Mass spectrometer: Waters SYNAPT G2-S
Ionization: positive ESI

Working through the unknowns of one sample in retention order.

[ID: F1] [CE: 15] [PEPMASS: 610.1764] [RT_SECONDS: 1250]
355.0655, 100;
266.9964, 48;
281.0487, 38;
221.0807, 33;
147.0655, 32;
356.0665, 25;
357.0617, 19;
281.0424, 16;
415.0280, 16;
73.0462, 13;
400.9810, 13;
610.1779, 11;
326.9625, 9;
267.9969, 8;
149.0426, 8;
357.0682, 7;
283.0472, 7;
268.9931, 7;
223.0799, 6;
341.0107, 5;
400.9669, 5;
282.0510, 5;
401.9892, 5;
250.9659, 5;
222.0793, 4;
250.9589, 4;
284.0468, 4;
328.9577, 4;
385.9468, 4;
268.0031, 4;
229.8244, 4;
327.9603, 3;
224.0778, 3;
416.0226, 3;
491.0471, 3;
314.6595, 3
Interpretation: Reads as siloxane background ion. This scan alone may not settle the call. Estimated probability 0.93.

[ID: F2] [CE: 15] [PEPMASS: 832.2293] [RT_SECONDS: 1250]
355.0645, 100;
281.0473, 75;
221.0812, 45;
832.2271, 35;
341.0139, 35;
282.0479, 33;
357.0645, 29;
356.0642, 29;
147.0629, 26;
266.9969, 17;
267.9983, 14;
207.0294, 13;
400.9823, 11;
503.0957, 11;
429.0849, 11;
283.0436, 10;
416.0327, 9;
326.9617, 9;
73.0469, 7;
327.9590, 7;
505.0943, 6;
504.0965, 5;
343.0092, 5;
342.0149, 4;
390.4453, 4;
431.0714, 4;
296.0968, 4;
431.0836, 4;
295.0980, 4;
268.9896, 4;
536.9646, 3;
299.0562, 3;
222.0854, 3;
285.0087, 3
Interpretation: Reads as siloxane background ion. Estimated probability 0.95.

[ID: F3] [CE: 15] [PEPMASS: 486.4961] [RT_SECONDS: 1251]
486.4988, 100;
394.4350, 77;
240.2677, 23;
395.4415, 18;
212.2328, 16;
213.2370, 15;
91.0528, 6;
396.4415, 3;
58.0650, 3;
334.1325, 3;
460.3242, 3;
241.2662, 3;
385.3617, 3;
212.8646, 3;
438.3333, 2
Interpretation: C34H64N+; most likely C34H64N as [M]+. No structure assigned. Likely class: Benzene and substituted derivatives. This scan alone may not settle the call. Estimated probability 0.83.
Ranked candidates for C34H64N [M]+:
benzyl-methyl-di(tridecyl)azanium, CCCCCCCCCCCCC[N+](C)(CCCCCCCCCCCCC)Cc1ccccc1 0.16
CCCCCCCCCCCCCC[N+](C)(CCCCCCCCCCCC)Cc1ccccc1 (in silico) 0.12
other 0.72
Annotated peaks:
91.0528 = C7H7+
240.2677 = C16H34N+
394.4350 = C27H56N+ (loss of C7H8)
486.4988 = C34H64N+ (precursor)

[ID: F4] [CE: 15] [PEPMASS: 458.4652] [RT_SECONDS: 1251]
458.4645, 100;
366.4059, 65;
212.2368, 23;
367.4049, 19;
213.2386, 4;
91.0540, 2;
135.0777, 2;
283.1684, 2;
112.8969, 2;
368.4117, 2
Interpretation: C32H60N+; most likely C32H60N as [M]+. No structure assigned. This scan alone may not settle the call. Estimated probability 0.72.
Ranked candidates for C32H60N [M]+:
benzyl-didodecyl-methylazanium, CCCCCCCCCCCC[N+](C)(CCCCCCCCCCCC)Cc1ccccc1 0.28
benzyl-dimethyl-tricosylazanium, CCCCCCCCCCCCCCCCCCCCCCC[N+](C)(C)Cc1ccccc1 0.13
other 0.59
Annotated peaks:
212.2368 = C14H30N+
366.4059 = C25H52N+ (loss of C7H8)

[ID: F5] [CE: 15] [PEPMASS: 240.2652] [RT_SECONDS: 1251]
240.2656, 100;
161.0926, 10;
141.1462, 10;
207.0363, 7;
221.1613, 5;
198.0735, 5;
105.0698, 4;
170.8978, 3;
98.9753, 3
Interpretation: Ion formula C16H34N+; adduct and structure open. Possibly formed in the source.

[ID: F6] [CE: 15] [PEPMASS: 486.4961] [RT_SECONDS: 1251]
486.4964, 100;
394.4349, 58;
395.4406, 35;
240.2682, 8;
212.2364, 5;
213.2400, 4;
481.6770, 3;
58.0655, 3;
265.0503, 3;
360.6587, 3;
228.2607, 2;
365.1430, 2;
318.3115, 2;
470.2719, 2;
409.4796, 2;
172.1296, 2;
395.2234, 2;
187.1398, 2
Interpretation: C34H64N+; most likely C34H64N as [M]+. No structure assigned. Likely class: Benzene and substituted derivatives. This scan alone may not settle the call. Estimated probability 0.83.
Ranked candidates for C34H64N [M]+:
benzyl-methyl-di(tridecyl)azanium, CCCCCCCCCCCCC[N+](C)(CCCCCCCCCCCCC)Cc1ccccc1 0.16
CCCCCCCCCCCCCC[N+](C)(CCCCCCCCCCCC)Cc1ccccc1 (in silico) 0.12
other 0.72
Annotated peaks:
58.0655 = C3H8N+
212.2364 = C14H30N+
240.2682 = C16H34N+
318.3115 = C22H40N+ (loss of C12H24)
394.4349 = C27H56N+ (loss of C7H8)
486.4964 = C34H64N+ (precursor)

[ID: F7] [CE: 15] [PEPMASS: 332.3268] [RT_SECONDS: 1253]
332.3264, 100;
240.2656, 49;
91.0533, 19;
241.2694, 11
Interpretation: Likely Benzyl-dimethyl-tetradecylammonium, CCCCCCCCCCCCCC[N+](C)(C)Cc1ccccc1 or a close isomer (C23H42N, [M]+). Likely class: Benzene and substituted derivatives. This scan alone may not settle the call. Estimated probability 0.89.
Ranked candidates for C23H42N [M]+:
Benzyl-dimethyl-tetradecylammonium, CCCCCCCCCCCCCC[N+](C)(C)Cc1ccccc1 0.89
other 0.11
Annotated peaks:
91.0533 = C7H7+
240.2656 = C16H34N+ (loss of C7H8)
332.3264 = C23H42N+ (precursor)

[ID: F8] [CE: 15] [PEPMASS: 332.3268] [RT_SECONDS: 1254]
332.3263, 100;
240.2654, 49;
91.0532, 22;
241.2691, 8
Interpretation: Likely Benzyl-dimethyl-tetradecylammonium, CCCCCCCCCCCCCC[N+](C)(C)Cc1ccccc1 or a close isomer (C23H42N, [M]+). Likely class: Benzene and substituted derivatives. This scan alone may not settle the call. Estimated probability 0.90.
Ranked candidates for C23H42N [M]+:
Benzyl-dimethyl-tetradecylammonium, CCCCCCCCCCCCCC[N+](C)(C)Cc1ccccc1 0.90
other 0.10
Annotated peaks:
91.0532 = C7H7+
240.2654 = C16H34N+ (loss of C7H8)
332.3263 = C23H42N+ (precursor)

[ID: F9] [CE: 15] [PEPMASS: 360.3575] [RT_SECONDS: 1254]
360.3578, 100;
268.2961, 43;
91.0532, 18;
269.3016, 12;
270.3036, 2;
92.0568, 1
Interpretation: Likely Cetalkonium, CCCCCCCCCCCCCCCC[N+](C)(C)Cc1ccccc1 or a close isomer (C25H46N, [M]+). Likely class: Benzene and substituted derivatives. Estimated probability 0.80.
Ranked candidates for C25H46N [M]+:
Cetalkonium, CCCCCCCCCCCCCCCC[N+](C)(C)Cc1ccccc1 0.80
other 0.20
Annotated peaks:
91.0532 = C7H7+
268.2961 = C18H38N+ (loss of C7H8)
360.3578 = C25H46N+ (precursor)

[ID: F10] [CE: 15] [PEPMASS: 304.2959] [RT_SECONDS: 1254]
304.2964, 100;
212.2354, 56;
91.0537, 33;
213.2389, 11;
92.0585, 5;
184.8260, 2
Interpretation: Tentatively Benzododecinium, CCCCCCCCCCCC[N+](C)(C)Cc1ccccc1 or a related isomer (C21H38N, [M]+). Likely class: Benzene and substituted derivatives. Estimated probability 0.64.
Ranked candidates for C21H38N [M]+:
Benzododecinium, CCCCCCCCCCCC[N+](C)(C)Cc1ccccc1 0.64
other 0.36
Annotated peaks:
91.0537 = C7H7+
212.2354 = C14H30N+ (loss of C7H8)
304.2964 = C21H38N+ (precursor)

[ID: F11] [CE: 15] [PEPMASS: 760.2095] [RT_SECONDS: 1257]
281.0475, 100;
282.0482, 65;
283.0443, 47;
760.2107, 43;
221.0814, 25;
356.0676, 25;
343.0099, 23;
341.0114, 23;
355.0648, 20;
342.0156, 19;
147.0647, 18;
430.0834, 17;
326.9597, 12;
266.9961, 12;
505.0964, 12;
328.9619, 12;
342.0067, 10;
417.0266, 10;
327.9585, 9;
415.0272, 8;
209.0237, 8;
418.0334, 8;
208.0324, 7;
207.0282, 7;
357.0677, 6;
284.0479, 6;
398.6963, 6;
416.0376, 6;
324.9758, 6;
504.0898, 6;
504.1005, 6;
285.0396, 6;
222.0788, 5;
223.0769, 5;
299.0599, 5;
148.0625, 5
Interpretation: Reads as siloxane background ion. Estimated probability 0.95.

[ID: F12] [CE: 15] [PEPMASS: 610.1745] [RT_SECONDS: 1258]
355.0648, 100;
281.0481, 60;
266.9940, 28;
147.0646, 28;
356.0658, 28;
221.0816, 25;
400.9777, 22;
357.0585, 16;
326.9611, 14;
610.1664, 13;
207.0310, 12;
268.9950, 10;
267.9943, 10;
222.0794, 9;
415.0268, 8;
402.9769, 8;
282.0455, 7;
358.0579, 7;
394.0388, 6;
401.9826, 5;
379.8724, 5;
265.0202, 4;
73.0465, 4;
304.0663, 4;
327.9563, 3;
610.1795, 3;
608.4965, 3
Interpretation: Reads as siloxane background ion. This scan alone may not settle the call. Estimated probability 0.90.

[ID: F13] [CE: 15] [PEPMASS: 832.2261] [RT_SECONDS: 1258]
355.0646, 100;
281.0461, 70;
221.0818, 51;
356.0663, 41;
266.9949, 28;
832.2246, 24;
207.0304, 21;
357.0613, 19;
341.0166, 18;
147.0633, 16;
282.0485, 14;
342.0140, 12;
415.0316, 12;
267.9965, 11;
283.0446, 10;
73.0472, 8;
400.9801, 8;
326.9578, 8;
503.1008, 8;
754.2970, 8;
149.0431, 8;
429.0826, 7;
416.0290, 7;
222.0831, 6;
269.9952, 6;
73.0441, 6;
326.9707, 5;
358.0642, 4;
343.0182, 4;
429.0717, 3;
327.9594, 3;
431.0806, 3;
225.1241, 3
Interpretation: Reads as siloxane background ion. Estimated probability 0.95.

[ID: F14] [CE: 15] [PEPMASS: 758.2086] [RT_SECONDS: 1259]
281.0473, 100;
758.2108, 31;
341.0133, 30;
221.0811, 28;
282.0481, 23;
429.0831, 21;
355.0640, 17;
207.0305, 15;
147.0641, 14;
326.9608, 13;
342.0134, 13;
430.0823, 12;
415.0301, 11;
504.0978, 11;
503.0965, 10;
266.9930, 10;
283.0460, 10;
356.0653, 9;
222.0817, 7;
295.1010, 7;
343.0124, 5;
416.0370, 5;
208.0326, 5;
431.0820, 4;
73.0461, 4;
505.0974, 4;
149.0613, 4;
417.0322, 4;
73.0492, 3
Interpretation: Ranked ion formulas (unconfirmed): C32H40NO20+ (score 0.21, explains 97%); C39H36NO15+ (score 0.15, explains 97%). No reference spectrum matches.

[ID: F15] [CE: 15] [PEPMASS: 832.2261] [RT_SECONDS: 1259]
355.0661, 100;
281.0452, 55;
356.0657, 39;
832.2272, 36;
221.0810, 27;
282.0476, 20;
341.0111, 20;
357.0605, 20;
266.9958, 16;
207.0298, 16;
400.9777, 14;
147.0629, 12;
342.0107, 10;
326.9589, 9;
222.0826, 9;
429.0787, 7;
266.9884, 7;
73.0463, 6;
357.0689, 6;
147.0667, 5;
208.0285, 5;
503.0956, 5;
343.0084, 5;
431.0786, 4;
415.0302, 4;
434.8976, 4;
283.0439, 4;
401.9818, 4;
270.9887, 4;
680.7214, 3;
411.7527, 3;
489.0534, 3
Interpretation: Reads as siloxane background ion. Estimated probability 0.95.

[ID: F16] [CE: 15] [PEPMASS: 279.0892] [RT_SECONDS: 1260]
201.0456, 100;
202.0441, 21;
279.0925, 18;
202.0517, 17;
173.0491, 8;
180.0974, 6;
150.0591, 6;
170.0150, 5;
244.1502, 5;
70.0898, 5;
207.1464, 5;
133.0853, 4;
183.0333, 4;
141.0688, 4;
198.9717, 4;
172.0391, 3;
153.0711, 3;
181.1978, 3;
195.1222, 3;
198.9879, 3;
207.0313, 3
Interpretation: Tentatively Triphenylphosphine oxide, O=P(c1ccccc1)(c1ccccc1)c1ccccc1 (C18H15OP, [M+H]+). Likely class: Benzene and substituted derivatives. This scan alone may not settle the call. Estimated probability 0.58.
Ranked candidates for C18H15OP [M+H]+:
Triphenylphosphine oxide, O=P(c1ccccc1)(c1ccccc1)c1ccccc1 0.58
other 0.42
Annotated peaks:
201.0456 = C12H10OP+ (loss of C6H6)
279.0925 = C18H16OP+ (precursor)
